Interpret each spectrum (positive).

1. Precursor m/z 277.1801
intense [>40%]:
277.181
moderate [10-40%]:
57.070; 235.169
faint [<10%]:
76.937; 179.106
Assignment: [M+H]+ of C17H24O3; a weak lead is (2,6-ditert-butyl-4-formylphenyl) acetate, CC(=O)Oc1c(C(C)(C)C)cc(C=O)cc1C(C)(C)C or something close to it. Observed at 18.4 min.
Chance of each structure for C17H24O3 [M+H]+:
- (2,6-ditert-butyl-4-formylphenyl) acetate, CC(=O)Oc1c(C(C)(C)C)cc(C=O)cc1C(C)(C)C: 21%
- (2,4-ditert-butyl-6-formylphenyl) acetate, CC(=O)Oc1c(C=O)cc(C(C)(C)C)cc1C(C)(C)C: 5%
- (3,6-ditert-butyl-2-formylphenyl) acetate, CC(=O)Oc1c(C(C)(C)C)ccc(C(C)(C)C)c1C=O: 3%
- CC(=O)OC=C1C=C(C(C)(C)C)C(=O)C(C(C)(C)C)=C1: 3%
- something else: 68%
Assigned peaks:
- 57.070 C4H9+
- 179.106 C11H15O2+ loss of C6H10O
- 277.181 C17H25O3+ precursor

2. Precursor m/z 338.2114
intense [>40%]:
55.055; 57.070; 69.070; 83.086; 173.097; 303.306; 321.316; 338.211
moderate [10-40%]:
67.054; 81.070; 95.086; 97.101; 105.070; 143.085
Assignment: Low-mass fragments fit 105.070 C8H9+, 97.101 C7H13+, 95.086 C7H11+, 83.086 C6H11+, 81.070 C6H9+, 69.070 C5H9+, 67.054 C5H7+, 57.070 C4H9+, 55.055 C4H7+. Observed at 18.5 min.

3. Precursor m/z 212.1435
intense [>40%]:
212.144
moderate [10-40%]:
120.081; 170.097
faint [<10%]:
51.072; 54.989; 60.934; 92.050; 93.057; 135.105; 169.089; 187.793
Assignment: Tentatively N-phenyl-4-propan-2-ylaniline, CC(C)c1ccc(Nc2ccccc2)cc1 (C15H17N, [M+H]+). Class: Benzene and substituted derivatives. Observed at 18.6 min.
Chance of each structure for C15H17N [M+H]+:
- N-phenyl-4-propan-2-ylaniline, CC(C)c1ccc(Nc2ccccc2)cc1: 67%
- something else: 33%
Assigned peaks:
- 92.050 C6H6N+
- 93.057 C6H7N+•
- 120.081 C8H10N+ loss of C7H8
- 135.105 C9H13N+•
- 170.097 C12H12N+ loss of C3H6
- 212.144 C15H18N+ precursor

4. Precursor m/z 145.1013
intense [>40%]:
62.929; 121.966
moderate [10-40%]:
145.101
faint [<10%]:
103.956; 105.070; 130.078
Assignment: Ion formula C11H13+; adduct and structure open. Possibly formed in the source. Much of the strong signal is not assigned to this ion. Observed at 18.6 min.

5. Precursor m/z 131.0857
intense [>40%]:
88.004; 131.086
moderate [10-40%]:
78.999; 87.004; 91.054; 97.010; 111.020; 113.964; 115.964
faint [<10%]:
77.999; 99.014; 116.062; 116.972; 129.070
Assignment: Best ion formula, uncertain: C10H11+. Much of the strong signal is not assigned to this ion. Observed at 18.6 min.

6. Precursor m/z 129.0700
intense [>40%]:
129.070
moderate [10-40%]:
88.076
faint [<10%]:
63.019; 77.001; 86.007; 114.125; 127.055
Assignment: Best ion formula, uncertain: C10H9+. This scan alone may not settle the call. Observed at 18.7 min.

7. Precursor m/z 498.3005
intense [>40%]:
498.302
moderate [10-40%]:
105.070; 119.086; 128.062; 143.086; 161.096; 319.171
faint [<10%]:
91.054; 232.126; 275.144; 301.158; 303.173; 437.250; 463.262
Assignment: Low-mass fragments fit 143.086 C11H11+, 119.086 C9H11+, 105.070 C8H9+, 91.054 C7H7+. Observed at 18.8 min.

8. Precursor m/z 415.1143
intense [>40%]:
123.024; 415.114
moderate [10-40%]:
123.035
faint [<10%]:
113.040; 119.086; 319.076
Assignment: Likely formula C26H16F2O3 ([M+H]+, ion C26H17F2O3+). Class: Benzene and substituted derivatives. Observed at 18.8 min.
Chance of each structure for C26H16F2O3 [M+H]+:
- O=C(c1ccc(F)cc1)c1ccc(Oc2ccc(C(=O)c3ccc(F)cc3)cc2)cc1: 49%
- O=C(c1ccc(Oc2ccc(C(=O)c3cccc(F)c3)cc2)cc1)c1cccc(F)c1: 5%
- something else: 46%

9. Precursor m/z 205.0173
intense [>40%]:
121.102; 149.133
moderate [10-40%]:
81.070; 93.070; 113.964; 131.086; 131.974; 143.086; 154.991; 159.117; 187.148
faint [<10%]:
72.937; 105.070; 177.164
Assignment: Likely inorganic or metal-containing ion. This scan alone may not settle the call. Observed at 18.9 min.

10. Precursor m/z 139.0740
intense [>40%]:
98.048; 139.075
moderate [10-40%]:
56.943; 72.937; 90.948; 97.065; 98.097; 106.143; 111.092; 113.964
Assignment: Low-mass fragments fit 97.065 C6H9O+. Observed at 18.9 min.

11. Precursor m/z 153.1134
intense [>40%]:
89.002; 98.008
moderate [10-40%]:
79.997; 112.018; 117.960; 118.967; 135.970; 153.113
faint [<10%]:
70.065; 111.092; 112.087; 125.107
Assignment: Best ion formula, uncertain: C7H13N4+. Much of the strong signal is not assigned to this ion. Observed at 19.1 min.

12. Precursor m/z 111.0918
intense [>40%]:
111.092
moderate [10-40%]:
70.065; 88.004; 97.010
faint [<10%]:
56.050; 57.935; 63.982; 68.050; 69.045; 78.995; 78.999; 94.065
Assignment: Ion formula C6H11N2+; adduct and structure open. Observed at 19.2 min.

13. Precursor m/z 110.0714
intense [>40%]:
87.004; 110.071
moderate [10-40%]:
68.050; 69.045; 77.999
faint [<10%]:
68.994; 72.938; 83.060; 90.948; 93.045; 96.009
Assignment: Likely formula C5H7N3 ([M+H]+, ion C5H8N3+). Observed at 19.3 min.

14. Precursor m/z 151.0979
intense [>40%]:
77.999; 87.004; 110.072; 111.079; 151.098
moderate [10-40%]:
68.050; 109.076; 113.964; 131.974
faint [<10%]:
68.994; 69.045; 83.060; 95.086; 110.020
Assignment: Ion formula C7H11N4+; adduct and structure open. This scan alone may not settle the call. Observed at 19.3 min.

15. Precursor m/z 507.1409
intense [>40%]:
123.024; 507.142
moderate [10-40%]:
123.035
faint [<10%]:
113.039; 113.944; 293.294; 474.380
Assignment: Likely formula C32H20F2O4 ([M+H]+, ion C32H21F2O4+). Observed at 19.3 min.
Chance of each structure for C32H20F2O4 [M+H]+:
- O=C(c1ccc(F)cc1)c1ccc(Oc2ccc(Oc3ccc(C(=O)c4ccc(F)cc4)cc3)cc2)cc1: 17%
- O=C(c1ccc(F)cc1)c1ccc(Oc2cccc(Oc3ccc(C(=O)c4ccc(F)cc4)cc3)c2)cc1 (in silico): 10%
- something else: 73%
Assigned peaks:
- 123.024 C7H4FO+
- 507.142 C32H21F2O4+ precursor

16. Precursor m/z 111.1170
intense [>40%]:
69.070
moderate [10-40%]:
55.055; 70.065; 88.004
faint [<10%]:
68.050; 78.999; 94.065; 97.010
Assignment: Precursor loses C3H6 to 69.070, C4H8 to 55.055. Low-mass fragments fit 69.070 C5H9+, 55.055 C4H7+. Observed at 19.3 min.

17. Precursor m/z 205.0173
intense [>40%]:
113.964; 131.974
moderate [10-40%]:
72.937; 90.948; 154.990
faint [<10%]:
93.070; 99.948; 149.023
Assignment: Likely inorganic or metal-containing ion. Observed at 19.4 min.

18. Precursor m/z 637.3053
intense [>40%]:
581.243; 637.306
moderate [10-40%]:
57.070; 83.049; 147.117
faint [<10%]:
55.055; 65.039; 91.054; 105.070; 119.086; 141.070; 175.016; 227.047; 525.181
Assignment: Best ion formula, uncertain: C33H51O8P2+. Another ion of the same compound would help confirm this. Observed at 19.5 min.
Assigned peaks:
- 57.070 C4H9+
- 83.049 C5H7O+
- 91.054 C7H7+
- 105.070 C8H9+
- 147.117 C11H15+
- 525.181 C25H35O8P2+
- 581.243 C29H43O8P2+ loss of C4H8
- 637.306 C33H51O8P2+ precursor

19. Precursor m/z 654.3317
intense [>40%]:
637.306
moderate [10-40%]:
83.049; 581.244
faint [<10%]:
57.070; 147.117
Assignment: Best ion formula, uncertain: C33H54NO8P2+. Observed at 19.5 min.
Chance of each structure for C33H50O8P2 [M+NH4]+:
- CC(C)(C)c1ccc(OP2(=O)OCC3(CO2)COP(=O)(Oc2ccc(C(C)(C)C)cc2C(C)(C)C)OC3)c(C(C)(C)C)c1: 51%
- something else: 49%
Assigned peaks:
- 57.070 C4H9+
- 83.049 C5H7O+
- 147.117 C11H15+
- 581.244 C29H43O8P2+ loss of C4H11N
- 637.306 C33H51O8P2+ loss of NH3

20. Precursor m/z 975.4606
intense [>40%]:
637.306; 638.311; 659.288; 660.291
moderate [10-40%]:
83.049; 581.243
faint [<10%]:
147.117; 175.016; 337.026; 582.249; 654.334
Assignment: Low-mass fragments fit 147.117 C11H15+, 83.049 C5H7O+. Observed at 19.5 min.

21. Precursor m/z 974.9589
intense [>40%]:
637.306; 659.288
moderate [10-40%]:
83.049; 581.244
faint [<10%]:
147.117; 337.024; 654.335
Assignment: Low-mass fragments fit 147.117 C11H15+, 83.049 C5H7O+. Observed at 19.5 min.

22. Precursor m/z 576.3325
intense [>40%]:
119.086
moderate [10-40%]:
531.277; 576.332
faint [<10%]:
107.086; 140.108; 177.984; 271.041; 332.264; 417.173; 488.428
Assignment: Best ion formula, uncertain: C35H46NO6+. This scan alone may not settle the call. Observed at 19.6 min.
Assigned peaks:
- 107.086 C8H11+
- 119.086 C9H11+
- 140.108 C8H14NO+
- 531.277 C33H39O6+ loss of C2H7N
- 576.332 C35H46NO6+ precursor

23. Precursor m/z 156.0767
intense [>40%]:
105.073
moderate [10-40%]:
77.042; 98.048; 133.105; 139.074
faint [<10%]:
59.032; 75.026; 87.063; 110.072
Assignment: Best ion formula, uncertain: C6H10N3O2+. This scan alone may not settle the call. Much of the strong signal is not assigned to this ion. Observed at 19.7 min.

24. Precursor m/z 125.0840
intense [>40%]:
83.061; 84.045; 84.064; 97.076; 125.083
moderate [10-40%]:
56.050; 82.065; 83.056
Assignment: Low-mass fragments fit 97.076 C5H9N2+, 84.045 C4H6NO+, 83.061 C4H7N2+, 82.065 C5H8N+, 56.050 C3H6N+. Observed at 19.7 min.

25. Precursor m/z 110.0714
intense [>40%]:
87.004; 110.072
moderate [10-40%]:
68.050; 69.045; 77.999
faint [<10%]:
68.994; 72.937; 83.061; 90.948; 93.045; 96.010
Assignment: Best ion formula, uncertain: C5H8N3+. Observed at 19.7 min.

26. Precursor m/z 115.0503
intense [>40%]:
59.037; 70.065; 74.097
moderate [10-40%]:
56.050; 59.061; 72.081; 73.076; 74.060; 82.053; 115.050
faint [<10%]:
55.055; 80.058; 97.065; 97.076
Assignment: Best ion formula, uncertain: C4H7N2O2+. Observed at 19.9 min.

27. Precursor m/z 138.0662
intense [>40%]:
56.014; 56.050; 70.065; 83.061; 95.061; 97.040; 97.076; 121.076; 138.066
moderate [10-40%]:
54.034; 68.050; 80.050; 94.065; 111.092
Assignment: Ion formula C6H8N3O+; adduct and structure open. Observed at 20.0 min.
Assigned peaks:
- 54.034 C3H4N+ loss of C3H4N2O
- 56.014 C2H2NO+ loss of C4H6N2
- 56.050 C3H6N+ loss of C3H2N2O
- 68.050 C4H6N+ loss of C2H2N2O
- 70.065 C4H8N+ loss of C2N2O
- 80.050 C5H6N+ loss of CH2N2O
- 83.061 C4H7N2+ loss of C2HNO
- 95.061 C5H7N2+ loss of HNCO
- 97.040 C4H5N2O+ loss of C2H3N
- 138.066 C6H8N3O+ precursor

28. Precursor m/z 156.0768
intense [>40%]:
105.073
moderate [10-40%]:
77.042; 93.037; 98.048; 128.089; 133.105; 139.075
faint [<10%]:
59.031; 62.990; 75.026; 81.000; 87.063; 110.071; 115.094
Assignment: Best ion formula, uncertain: C6H10N3O2+. This scan alone may not settle the call. Much of the strong signal is not assigned to this ion. Observed at 20.1 min.

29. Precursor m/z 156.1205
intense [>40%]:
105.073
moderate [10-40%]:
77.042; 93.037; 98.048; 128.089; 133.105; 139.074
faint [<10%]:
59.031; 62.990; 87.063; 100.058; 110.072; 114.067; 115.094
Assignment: Precursor loses C2H4 to 128.089. Observed at 20.1 min.

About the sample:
Sample origin: Camellia sinensis
Acquired on: Thermo Q-Exactive Focus
Material: dark tea leaves
Data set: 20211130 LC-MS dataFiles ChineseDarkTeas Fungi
